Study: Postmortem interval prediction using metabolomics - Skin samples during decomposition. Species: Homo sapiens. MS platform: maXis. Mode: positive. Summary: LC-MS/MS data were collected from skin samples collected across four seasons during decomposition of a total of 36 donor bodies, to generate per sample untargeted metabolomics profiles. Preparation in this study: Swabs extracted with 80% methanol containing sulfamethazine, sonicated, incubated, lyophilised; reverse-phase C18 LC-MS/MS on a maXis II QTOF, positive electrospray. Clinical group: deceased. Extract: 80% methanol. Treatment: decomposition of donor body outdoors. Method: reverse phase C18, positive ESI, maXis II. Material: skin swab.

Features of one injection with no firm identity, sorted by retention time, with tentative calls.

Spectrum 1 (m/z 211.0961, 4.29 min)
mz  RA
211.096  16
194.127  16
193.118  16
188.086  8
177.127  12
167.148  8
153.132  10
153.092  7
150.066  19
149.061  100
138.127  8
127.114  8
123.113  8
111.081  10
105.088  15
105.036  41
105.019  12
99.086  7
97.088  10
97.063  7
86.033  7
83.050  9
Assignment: C11H15O4+; most likely C11H14O4 as [M+H]+. No structure assigned.

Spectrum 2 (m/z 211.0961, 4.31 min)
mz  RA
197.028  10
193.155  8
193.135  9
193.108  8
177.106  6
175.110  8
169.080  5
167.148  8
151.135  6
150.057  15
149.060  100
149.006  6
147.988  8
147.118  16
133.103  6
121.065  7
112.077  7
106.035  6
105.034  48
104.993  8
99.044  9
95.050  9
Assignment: C11H15O4+; most likely C11H14O4 as [M+H]+. No structure assigned.
Peak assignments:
- m/z 95.050 C6H7O+
- m/z 99.044 C5H7O2+
- m/z 105.034 C7H5O+
- m/z 121.065 C8H9O+ loss of C3H6O3
- m/z 133.103 C10H13+ loss of CH2O4
- m/z 149.060 C9H9O2+ loss of C2H6O2
Chance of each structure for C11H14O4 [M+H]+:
- 0.14 2-(2-Hydroxyethoxy)ethyl benzoate, O=C(OCCOCCO)c1ccccc1
- 0.86 other

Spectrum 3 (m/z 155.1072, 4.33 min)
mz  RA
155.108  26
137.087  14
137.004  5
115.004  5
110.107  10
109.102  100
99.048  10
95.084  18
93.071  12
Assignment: The ion is C9H15O2+. This scan alone may not settle the call.
Peak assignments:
- m/z 93.071 C7H9+ loss of C2H6O2
- m/z 95.084 C7H11+ loss of C2H4O2
- m/z 109.102 C8H13+ loss of CH2O2
- m/z 155.108 C9H15O2+ (precursor)

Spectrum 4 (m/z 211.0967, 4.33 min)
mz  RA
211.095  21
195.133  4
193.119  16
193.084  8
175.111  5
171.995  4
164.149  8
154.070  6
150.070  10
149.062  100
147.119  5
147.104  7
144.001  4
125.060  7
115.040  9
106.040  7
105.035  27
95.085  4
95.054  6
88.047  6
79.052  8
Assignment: Tentative composition C11H15O4+.
Peak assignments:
- m/z 95.085 C7H11+
- m/z 105.035 C7H5O+
- m/z 115.040 C5H7O3+ loss of C6H8O
- m/z 125.060 C7H9O2+ loss of C4H6O2
- m/z 149.062 C9H9O2+ loss of C2H6O2
- m/z 211.095 C11H15O4+ (precursor)
Chance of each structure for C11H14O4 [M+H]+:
- 0.10 2-(2-Hydroxyethoxy)ethyl benzoate, O=C(OCCOCCO)c1ccccc1
- 0.90 other

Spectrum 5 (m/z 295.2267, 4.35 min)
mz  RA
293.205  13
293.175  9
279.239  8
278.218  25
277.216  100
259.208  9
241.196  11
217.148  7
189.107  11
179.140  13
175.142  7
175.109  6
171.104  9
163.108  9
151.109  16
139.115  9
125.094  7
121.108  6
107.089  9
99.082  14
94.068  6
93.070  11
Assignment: C18H31O3+; most likely C18H30O3 as [M+H]+. No structure assigned. Likely class: Fatty Acyls.
Peak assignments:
- m/z 93.070 C7H9+
- m/z 99.082 C6H11O+
- m/z 241.196 C18H25+ loss of 3 H2O
- m/z 259.208 C18H27O+ loss of 2 H2O
- m/z 277.216 C18H29O2+ loss of H2O

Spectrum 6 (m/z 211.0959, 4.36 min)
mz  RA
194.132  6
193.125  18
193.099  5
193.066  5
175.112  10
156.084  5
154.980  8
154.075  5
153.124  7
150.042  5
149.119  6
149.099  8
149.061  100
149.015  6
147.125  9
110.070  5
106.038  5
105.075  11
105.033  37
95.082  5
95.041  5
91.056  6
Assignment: C11H15O4+; most likely C11H14O4 as [M+H]+. No structure assigned.
Peak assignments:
- m/z 91.056 C7H7+
- m/z 105.033 C7H5O+
- m/z 149.061 C9H9O2+ loss of C2H6O2
Chance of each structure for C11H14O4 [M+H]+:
- 0.37 2-(2-Hydroxyethoxy)ethyl benzoate, O=C(OCCOCCO)c1ccccc1
- 0.63 other

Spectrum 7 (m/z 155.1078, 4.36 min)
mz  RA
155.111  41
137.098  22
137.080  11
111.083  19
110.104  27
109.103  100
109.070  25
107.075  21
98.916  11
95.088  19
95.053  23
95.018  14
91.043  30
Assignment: Tentative composition C9H15O2+.

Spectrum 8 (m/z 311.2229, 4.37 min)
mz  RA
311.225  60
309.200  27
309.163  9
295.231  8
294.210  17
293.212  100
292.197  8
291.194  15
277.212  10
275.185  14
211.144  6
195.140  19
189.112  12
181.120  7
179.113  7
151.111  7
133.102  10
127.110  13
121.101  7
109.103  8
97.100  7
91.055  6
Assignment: C18H31O4+; most likely C18H30O4 as [M+H]+. No structure assigned.
Peak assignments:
- m/z 91.055 C7H7+
- m/z 97.100 C7H13+
- m/z 109.103 C8H13+
- m/z 121.101 C9H13+
- m/z 133.102 C10H13+
- m/z 151.111 C10H15O+
- m/z 189.112 C9H17O4+
- m/z 195.140 C12H19O2+
- m/z 293.212 C18H29O3+ loss of H2O
- m/z 311.225 C18H31O4+ (precursor)

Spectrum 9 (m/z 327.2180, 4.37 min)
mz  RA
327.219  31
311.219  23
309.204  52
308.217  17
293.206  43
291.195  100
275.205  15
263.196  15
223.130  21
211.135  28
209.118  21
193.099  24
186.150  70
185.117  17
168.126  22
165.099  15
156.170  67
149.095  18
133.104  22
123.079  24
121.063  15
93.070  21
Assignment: Tentative composition C18H31O5+. This scan alone may not settle the call. Some main peaks are unassigned, so the spectrum may be mixed.

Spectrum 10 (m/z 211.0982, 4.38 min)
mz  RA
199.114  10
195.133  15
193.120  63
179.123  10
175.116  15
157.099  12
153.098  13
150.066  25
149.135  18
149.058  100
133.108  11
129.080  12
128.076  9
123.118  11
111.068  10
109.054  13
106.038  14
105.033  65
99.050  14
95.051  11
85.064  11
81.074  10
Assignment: Tentative composition C11H15O4+. This scan alone may not settle the call.

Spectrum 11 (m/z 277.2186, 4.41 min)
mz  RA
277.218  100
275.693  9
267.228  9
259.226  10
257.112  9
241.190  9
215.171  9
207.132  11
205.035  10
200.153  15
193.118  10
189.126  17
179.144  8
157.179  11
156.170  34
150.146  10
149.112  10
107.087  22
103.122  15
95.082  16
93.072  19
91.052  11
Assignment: Tentative composition C18H29O2+. This scan alone may not settle the call.

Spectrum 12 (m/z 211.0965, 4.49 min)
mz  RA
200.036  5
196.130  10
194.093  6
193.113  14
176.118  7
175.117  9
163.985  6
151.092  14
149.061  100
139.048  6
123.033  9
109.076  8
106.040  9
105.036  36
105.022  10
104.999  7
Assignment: Likely 2-(2-Hydroxyethoxy)ethyl benzoate, O=C(OCCOCCO)c1ccccc1 (C11H14O4, [M+H]+).
Peak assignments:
- m/z 149.061 C9H9O2+ (*CCOC(=O)c1ccccc1)
Chance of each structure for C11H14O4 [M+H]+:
- 0.70 2-(2-Hydroxyethoxy)ethyl benzoate, O=C(OCCOCCO)c1ccccc1
- 0.30 other

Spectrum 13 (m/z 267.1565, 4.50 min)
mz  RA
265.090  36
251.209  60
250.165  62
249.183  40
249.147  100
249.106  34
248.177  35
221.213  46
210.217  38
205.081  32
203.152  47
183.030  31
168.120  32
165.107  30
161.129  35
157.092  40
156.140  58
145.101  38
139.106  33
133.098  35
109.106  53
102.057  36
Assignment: Losses from the precursor: H2O to 249.147. Low-mass fragments fit 102.057 C4H8NO2+.

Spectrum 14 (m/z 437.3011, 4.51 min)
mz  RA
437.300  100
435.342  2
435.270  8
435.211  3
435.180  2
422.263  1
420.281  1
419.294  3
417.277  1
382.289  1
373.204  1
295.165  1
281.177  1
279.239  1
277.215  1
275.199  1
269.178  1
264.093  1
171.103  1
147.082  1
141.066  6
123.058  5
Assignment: Losses from the precursor: H2O to 419.294.

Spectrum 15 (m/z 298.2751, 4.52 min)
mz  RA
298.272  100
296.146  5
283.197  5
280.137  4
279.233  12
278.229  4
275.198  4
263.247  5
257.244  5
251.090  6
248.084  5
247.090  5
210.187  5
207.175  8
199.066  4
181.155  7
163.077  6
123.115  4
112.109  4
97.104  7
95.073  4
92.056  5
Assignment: Tentative composition C18H36NO2+. This scan alone may not settle the call.

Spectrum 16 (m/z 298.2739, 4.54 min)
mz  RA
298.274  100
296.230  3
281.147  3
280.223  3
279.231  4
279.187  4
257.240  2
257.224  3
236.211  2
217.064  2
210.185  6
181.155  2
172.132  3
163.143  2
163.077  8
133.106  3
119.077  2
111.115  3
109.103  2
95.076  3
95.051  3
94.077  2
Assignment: Tentative composition C18H36NO2+.

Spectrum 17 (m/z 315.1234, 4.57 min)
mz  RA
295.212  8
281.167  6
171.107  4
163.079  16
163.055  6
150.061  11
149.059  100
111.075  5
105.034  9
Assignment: Likely Diethylene glycol dibenzoate, O=C(OCCOCCOC(=O)c1ccccc1)c1ccccc1 (C18H18O5, [M+H]+). This scan alone may not settle the call.
Peak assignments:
- m/z 105.034 C7H5O+ benzoyl
- m/z 149.059 C9H9O2+ (*CCOC(=O)c1ccccc1)
- m/z 163.055 C13H7+
Chance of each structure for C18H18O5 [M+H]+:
- 0.85 Diethylene glycol dibenzoate, O=C(OCCOCCOC(=O)c1ccccc1)c1ccccc1
- 0.15 other

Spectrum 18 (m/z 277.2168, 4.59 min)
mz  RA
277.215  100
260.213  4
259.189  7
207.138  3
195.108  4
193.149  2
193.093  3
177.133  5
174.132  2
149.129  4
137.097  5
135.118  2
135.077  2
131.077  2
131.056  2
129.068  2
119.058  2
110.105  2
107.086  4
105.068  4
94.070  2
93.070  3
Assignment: The ion is C18H29O2+. This scan alone may not settle the call.

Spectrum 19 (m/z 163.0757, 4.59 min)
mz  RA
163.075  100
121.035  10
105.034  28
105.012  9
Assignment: Tentative composition C10H11O2+. Possibly formed in the source.
Peak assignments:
- m/z 105.034 C7H5O+ loss of C3H6O
- m/z 163.075 C10H11O2+ (precursor)

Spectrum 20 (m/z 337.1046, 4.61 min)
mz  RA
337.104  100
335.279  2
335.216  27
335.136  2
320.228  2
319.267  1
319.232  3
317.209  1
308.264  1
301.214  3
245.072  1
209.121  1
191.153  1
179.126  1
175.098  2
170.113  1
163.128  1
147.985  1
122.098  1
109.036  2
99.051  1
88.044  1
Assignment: Tentative composition C18H18NaO5+. This ion alone may not settle the call.

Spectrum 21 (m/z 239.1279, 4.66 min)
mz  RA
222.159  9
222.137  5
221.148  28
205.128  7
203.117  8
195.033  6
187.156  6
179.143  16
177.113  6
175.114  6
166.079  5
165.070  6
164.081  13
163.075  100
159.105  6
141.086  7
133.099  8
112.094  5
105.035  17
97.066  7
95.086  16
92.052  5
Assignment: C13H19O4+; most likely C13H18O4 as [M+H]+. No structure assigned. This scan alone may not settle the call.
Peak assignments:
- m/z 95.086 C7H11+
- m/z 97.066 C6H9O+
- m/z 105.035 C7H5O+
- m/z 163.075 C10H11O2+ loss of C3H8O2
Chance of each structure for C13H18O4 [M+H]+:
- 0.31 1-(2-hydroxypropoxy)propan-2-yl benzoate, CC(O)COCC(C)OC(=O)c1ccccc1
- 0.07 1-(1-hydroxypropan-2-yloxy)propan-2-yl benzoate, CC(CO)OCC(C)OC(=O)c1ccccc1
- 0.62 other

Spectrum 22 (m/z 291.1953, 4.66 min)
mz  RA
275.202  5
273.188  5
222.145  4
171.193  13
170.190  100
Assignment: The ion is C18H27O3+. This scan alone may not settle the call. Some main peaks are unassigned, so the spectrum may be mixed.
